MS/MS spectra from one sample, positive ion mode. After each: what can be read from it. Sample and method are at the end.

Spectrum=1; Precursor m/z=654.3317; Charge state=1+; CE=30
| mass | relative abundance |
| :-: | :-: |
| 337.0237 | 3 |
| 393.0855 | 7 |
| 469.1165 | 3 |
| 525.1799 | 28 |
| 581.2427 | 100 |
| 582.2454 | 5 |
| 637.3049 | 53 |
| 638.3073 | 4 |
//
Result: [M+NH4]+ of C33H50O8P2; a weak lead is CC(C)(C)c1ccc(OP2(=O)OCC3(CO2)COP(=O)(Oc2ccc(C(C)(C)C)cc2C(C)(C)C)OC3)c(C(C)(C)C)c1 or something close to it. A better scan would help confirm this. (p = 0.51). Eluted at 223 s.
Chance of each structure for C33H50O8P2 [M+NH4]+: CC(C)(C)c1ccc(OP2(=O)OCC3(CO2)COP(=O)(Oc2ccc(C(C)(C)C)cc2C(C)(C)C)OC3)c(C(C)(C)C)c1 36%; CC(C)(C)c1cccc(C(C)(C)C)c1OP1(=O)OCC2(CO1)COP(=O)(Oc1c(C(C)(C)C)cccc1C(C)(C)C)OC2 (in silico) 5%; not listed 59%

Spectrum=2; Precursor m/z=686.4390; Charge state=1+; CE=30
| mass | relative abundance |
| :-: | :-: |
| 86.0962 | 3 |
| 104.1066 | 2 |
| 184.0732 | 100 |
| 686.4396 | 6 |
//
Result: Likely the lipid PS 30:2 (C36H66NO10P, [M+H-H2O]+). (p = 0.72). Eluted at 223 s.

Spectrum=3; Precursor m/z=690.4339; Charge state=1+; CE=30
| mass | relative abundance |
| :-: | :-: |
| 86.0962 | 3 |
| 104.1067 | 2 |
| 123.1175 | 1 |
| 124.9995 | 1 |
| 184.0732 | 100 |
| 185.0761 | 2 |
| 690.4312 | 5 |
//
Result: Tentatively the lipid PS 29:2 (C35H64NO10P, [M+H]+). (p = 0.56). Eluted at 223 s.

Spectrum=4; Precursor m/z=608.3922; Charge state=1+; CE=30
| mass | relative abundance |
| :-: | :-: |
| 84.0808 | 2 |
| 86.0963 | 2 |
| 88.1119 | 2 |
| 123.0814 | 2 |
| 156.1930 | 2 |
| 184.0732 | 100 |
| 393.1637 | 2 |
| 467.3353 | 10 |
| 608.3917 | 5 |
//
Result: Ion formula probably C30H59NO9P+. Class: Glycerophospholipids. (p = 0.72). Eluted at 223 s.

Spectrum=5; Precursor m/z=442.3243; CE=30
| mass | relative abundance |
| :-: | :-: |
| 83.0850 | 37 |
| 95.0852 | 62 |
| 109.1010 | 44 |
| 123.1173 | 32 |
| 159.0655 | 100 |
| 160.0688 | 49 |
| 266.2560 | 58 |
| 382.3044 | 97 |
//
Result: Ion formula probably C25H45O6+. Eluted at 224 s.

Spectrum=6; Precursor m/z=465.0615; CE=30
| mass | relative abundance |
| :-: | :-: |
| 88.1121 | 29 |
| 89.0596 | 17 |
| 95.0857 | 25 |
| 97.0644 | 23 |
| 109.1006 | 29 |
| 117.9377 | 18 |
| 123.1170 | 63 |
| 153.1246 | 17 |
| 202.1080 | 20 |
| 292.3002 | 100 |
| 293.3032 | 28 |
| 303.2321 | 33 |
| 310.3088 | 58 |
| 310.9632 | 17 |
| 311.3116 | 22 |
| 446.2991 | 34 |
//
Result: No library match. Formula: undetermined. By mass alone: 123.1170 C9H15+, 109.1006 C8H13+, 88.1121 C5H14N+. The spectrum may be mixed. Eluted at 224 s.

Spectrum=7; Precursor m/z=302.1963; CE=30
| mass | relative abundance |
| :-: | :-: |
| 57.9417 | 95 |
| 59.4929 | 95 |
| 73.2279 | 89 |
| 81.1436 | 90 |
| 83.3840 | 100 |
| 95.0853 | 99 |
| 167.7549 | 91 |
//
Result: Ion formula C15H28NO5+; adduct and structure open. A better scan would help confirm this. Some main peaks are unassigned, so the spectrum may be mixed. The spectrum may be mixed. Eluted at 224 s.

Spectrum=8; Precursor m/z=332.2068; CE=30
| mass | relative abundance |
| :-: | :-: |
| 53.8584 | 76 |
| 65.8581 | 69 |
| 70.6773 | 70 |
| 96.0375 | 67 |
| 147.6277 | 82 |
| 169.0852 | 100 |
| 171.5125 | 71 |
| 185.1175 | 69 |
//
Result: Ion formula probably C16H30NO6+. A better scan would help confirm this. Some main peaks are unassigned, so the spectrum may be mixed. Eluted at 224 s.

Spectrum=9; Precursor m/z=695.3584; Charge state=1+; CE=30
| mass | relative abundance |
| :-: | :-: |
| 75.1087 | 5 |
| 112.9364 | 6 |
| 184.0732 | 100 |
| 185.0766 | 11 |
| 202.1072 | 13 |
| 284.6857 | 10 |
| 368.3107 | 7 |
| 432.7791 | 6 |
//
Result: Ion formula probably C35H57N2O8P2+. Another ion of the same compound would help confirm this. (p = 0.56). Eluted at 225 s.

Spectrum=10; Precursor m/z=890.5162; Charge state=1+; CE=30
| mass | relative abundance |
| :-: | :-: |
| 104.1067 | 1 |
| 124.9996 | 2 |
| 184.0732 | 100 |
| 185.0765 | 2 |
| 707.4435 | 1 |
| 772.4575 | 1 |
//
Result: Ion formula probably C46H78NNaO12P+. Another ion of the same compound would help confirm this. (p = 0.69). Eluted at 225 s.

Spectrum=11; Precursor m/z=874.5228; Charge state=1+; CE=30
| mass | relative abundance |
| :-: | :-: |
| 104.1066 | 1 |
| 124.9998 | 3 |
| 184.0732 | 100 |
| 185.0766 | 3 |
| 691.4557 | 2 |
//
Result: Ion formula probably C46H78NNaO11P+. Another ion of the same compound would help confirm this. (p = 0.60). Eluted at 225 s.

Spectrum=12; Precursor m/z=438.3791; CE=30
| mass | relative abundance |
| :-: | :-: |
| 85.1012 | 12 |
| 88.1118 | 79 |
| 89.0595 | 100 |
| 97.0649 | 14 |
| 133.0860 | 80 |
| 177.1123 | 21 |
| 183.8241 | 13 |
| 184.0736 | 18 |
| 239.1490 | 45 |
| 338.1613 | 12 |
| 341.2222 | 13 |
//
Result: Ion formula probably C23H52NO6+. (p = 0.55). Eluted at 225 s.

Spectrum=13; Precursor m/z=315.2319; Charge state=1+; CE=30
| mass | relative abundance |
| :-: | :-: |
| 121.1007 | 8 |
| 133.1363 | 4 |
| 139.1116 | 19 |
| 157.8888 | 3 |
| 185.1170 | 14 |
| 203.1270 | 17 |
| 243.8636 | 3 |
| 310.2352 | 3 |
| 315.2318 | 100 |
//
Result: Ion formula probably C21H31O2+. Eluted at 225 s.

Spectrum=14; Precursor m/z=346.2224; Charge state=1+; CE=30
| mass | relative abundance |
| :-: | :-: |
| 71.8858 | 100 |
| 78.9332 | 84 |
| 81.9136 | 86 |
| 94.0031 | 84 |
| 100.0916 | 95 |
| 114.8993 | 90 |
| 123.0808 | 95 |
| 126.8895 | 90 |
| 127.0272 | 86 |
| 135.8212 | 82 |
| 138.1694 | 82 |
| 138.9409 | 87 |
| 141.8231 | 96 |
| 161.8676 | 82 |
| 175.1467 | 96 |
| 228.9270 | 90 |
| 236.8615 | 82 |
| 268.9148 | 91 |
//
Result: Ion formula C17H32NO6+; adduct and structure open. A better scan would help confirm this. Some main peaks are unassigned, so the spectrum may be mixed. Eluted at 225 s.

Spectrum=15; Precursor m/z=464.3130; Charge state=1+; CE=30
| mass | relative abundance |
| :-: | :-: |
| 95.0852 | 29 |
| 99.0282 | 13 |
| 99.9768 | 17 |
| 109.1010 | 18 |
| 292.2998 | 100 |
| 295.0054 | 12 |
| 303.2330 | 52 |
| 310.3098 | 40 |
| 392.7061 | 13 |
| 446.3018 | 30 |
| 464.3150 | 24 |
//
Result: Tentatively the lipid LPE O-18:2 (C23H46NO6P, [M+H]+). (p = 0.61) The spectrum may be mixed. Eluted at 225 s.

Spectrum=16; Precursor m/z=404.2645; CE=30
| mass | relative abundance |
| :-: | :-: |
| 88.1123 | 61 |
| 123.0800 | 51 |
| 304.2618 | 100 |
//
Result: Ion formula probably C20H38NO7+. A better scan would help confirm this. (p = 0.82) The spectrum may be mixed. Eluted at 225 s.

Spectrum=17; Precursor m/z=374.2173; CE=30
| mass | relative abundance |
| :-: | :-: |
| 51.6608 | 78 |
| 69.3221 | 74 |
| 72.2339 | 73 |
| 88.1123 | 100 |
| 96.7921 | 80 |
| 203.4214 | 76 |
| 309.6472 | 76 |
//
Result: Ion formula probably C18H32NO7+. A better scan would help confirm this. Some main peaks are unassigned, so the spectrum may be mixed. The spectrum may be mixed. Eluted at 225 s.

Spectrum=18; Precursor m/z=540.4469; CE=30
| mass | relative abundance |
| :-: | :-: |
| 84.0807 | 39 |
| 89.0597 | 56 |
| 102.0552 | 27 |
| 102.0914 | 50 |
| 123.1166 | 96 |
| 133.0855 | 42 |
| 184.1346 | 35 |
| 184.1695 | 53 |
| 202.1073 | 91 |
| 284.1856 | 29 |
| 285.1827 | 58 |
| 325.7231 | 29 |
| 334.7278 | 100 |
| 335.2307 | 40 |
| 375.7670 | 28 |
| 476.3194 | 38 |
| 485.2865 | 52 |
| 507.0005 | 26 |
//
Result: Ion formula C28H62NO8+; adduct and structure open. A better scan would help confirm this. The spectrum may be mixed. Eluted at 226 s.

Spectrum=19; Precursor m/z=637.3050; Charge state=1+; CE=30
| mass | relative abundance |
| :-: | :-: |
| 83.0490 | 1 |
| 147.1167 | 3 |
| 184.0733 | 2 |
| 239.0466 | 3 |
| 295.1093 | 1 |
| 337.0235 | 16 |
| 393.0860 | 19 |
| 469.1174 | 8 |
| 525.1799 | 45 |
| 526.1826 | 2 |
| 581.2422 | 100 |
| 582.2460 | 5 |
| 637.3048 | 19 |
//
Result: Ion formula probably C33H51O8P2+. (p = 0.58). Eluted at 226 s.
Chance of each structure for C33H50O8P2 [M+H]+: CC(C)(C)c1ccc(OP2(=O)OCC3(CO2)COP(=O)(Oc2ccc(C(C)(C)C)cc2C(C)(C)C)OC3)c(C(C)(C)C)c1 47%; not listed 53%

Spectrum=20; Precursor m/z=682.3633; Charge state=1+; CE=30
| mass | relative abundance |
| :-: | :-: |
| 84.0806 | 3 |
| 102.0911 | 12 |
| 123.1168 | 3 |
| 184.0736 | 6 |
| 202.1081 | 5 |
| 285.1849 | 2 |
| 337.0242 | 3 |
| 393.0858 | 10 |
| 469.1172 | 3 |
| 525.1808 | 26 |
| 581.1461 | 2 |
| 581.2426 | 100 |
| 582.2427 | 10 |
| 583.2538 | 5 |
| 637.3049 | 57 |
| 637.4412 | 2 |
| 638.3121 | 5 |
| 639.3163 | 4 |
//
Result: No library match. Ranked ion formulas (unconfirmed): C31H56NO15+, score 0.46; C44H48N3O4+, score 0.21. Mass differences fit C2H7N to 637.3049. By mass alone: 102.0911 C5H12NO+. Eluted at 226 s.

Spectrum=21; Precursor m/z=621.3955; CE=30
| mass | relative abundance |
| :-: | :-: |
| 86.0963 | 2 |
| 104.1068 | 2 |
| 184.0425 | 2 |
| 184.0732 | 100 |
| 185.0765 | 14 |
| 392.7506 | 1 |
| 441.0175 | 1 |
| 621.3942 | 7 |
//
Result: Ion formula C31H59NO9P+; adduct and structure open. Class: Glycerophospholipids. What was isolated is the M+1 isotope of that ion. (p = 0.96). Eluted at 226 s.

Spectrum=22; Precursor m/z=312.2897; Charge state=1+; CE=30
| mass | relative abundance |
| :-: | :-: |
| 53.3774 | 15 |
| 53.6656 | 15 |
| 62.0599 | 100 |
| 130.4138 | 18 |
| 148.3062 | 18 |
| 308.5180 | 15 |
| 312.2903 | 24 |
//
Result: Ion formula probably C19H38NO2+. A better scan would help confirm this. (p = 0.89). Eluted at 226 s.

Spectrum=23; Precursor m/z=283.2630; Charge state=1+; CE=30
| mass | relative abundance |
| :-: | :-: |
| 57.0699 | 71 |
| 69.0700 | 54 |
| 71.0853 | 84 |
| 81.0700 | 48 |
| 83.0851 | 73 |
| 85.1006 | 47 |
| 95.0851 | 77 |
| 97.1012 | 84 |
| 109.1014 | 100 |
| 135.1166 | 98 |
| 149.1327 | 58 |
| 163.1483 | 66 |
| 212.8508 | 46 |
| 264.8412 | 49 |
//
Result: Likely formula C18H34O2 ([M+H]+, ion C18H35O2+). Class: Fatty Acyls. (p = 0.88). Eluted at 226 s.

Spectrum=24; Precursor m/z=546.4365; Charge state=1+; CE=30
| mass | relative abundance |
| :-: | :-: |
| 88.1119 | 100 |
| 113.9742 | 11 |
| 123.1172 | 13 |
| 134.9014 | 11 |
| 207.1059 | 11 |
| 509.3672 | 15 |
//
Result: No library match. Ranked ion formulas (unconfirmed): C30H60NO7+, score 0.09. By mass alone: 88.1119 C5H14N+. Eluted at 227 s.

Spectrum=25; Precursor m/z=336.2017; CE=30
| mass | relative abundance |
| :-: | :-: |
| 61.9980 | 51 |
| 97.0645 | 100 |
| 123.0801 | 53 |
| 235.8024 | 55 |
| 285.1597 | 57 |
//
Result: Ion formula probably C15H30NO7+. A better scan would help confirm this. Eluted at 227 s.

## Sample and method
MS platform: Thermo Orbitrap ID-X Tribrid
Method: positive mode lipidomics, C18
Run type: pooled QC
Sample: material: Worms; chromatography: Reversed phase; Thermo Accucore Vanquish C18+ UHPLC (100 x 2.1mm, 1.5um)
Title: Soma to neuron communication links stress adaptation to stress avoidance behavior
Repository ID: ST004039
